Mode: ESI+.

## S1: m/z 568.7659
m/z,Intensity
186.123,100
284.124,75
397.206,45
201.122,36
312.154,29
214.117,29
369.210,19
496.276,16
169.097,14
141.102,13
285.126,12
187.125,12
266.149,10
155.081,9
By mass alone: 169.097 C8H13N2O2+, 155.081 C7H11N2O2+. RT = 6.6 min

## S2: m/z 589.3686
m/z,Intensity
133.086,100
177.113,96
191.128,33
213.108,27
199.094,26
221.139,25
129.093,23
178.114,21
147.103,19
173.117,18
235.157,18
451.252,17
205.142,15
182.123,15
By mass alone: 133.086 C6H13O3+. RT = 6.8 min

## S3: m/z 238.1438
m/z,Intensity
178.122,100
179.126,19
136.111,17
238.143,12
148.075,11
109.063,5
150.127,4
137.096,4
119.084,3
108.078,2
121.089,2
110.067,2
Likely formula C13H19NO3 ([M+H]+, ion C13H20NO3+). Confidence 0.85. RT = 7.2 min.
Peaks: 136.111 = C9H14N+ | 137.096 = C9H13O+ | 148.075 = C9H10NO+ loss of C4H10O2 | 150.127 = C10H16N+ loss of C3H4O3 | 178.122 = C11H16NO+ loss of C2H4O2 | 238.143 = precursor

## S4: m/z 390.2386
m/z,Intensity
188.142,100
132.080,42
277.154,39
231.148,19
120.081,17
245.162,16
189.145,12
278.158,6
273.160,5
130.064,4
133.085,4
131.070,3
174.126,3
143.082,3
Ion formula probably C21H32N3O4+. Confidence 0.78. RT = 6.6 min.
Peaks: 120.081 = C8H10N+ | 273.160 = C16H21N2O2+ | 277.154 = C15H21N2O3+

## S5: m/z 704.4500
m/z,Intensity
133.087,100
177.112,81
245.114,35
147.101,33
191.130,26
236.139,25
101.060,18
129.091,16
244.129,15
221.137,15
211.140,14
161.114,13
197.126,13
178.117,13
By mass alone: 129.091 C7H13O2+, 101.060 C5H9O2+. RT = 6.8 min

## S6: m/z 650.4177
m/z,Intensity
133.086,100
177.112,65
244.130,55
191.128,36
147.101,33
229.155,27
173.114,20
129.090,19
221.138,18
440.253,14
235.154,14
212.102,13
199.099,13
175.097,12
By mass alone: 133.086 C6H13O3+. RT = 7.0 min

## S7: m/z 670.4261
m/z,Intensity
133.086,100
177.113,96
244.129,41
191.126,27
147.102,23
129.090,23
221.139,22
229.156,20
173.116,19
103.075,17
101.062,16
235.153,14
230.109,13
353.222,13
By mass alone: 147.102 C7H15O3+, 133.086 C6H13O3+, 103.075 C5H11O2+. Candidate ion formulas, none certain: C34H60N3O10+, score 0.21. RT = 6.7 min

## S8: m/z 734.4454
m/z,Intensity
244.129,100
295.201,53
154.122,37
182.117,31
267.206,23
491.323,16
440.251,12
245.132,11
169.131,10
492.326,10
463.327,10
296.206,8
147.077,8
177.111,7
Likely formula C36H59N7O9 ([M+H]+, ion C36H60N7O9+). Confidence 0.77. RT = 6.6 min.
Peaks: 147.077 = C5H11N2O3+ | 182.117 = C10H16NO2+ | 244.129 = C10H18N3O4+ | 267.206 = C15H27N2O2+ | 295.201 = C16H27N2O3+ | 440.251 = C20H34N5O6+

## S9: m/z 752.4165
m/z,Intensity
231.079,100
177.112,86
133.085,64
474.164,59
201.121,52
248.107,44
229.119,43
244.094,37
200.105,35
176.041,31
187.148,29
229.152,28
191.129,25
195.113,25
No annotation. RT = 7.1 min

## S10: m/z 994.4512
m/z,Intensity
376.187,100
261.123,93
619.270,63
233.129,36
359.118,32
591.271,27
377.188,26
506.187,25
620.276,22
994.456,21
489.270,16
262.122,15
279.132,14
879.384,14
Ion formula probably C47H64N9O15+. Confidence 0.61. RT = 6.7 min.
Peaks: 233.129 = C13H17N2O2+ | 261.123 = C14H17N2O3+ | 279.132 = C10H15N8O2+ | 879.384 = C46H53N7O11+• | 994.456 = precursor

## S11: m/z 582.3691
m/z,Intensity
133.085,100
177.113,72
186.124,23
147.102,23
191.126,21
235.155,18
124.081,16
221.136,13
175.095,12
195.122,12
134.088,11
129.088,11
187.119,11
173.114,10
By mass alone: 147.102 C7H15O3+. RT = 6.8 min

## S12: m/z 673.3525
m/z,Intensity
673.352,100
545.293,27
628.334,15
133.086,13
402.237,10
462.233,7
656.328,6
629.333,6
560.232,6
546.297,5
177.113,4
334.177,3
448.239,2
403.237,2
Likely formula C31H50N6O9 ([M+Na]+, ion C31H50N6NaO9+). Confidence 0.75. RT = 6.9 min.
Peaks: 403.237 = C24H32N2NaO2+ | 560.232 = C24H35N5NaO9+ | 628.334 = C30H47N5NaO8+ loss of CH3NO | 656.328 = C31H47N5NaO9+ loss of NH3 | 673.352 = precursor

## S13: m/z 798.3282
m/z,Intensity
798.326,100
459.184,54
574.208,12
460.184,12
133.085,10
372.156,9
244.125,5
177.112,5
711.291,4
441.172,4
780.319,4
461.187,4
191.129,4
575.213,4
Likely formula C35H49N7O13 ([M+Na]+, ion C35H49N7NaO13+). Likely class: Polypeptides. This ion alone may not settle the call. Confidence 0.89. RT = 7.1 min.
Peaks: 244.125 = C5H18N5O6+ | 780.319 = C35H47N7NaO12+ loss of H2O | 798.326 = precursor

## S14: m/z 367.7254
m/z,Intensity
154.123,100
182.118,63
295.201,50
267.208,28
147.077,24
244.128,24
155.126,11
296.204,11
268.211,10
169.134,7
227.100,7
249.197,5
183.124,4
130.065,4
By mass alone: 154.123 C9H16NO+, 147.077 C5H11N2O3+. RT = 6.6 min

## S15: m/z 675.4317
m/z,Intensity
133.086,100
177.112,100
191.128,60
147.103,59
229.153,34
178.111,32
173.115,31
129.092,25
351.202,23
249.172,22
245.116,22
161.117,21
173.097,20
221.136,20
By mass alone: 161.117 C8H17O3+, 133.086 C6H13O3+. RT = 7.2 min

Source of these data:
Organism or sample type: Cutibacterium acnes
Instrument: maXis
Study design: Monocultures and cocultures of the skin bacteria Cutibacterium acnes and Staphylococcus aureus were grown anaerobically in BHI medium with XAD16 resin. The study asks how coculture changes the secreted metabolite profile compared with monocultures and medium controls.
Material: culture XAD16 extract
Medium: BHI with XAD16
Treatment: monoculture
Method: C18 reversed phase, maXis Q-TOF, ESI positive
Strain: KPA171202
Setting: anaerobic
Extract: methanol-water (4:1)
Title: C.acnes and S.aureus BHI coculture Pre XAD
